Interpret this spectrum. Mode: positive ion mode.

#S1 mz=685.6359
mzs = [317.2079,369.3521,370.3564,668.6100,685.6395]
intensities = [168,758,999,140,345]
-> Ranked ion formulas (unconfirmed): C43H81N4O2+ (61% of fragment height). Assuming C43H81N4O2+: fragment formulas: 668.6100 C43H78N3O2+, 369.3521 C27H45+. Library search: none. RT = 10.0 min

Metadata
Organism: Homo sapiens
Clinical group: Pre-diabetic
Material: plasma
Neuropathy: no neuropathy
Method: reversed-phase LC-MS QTOF positive mode
Data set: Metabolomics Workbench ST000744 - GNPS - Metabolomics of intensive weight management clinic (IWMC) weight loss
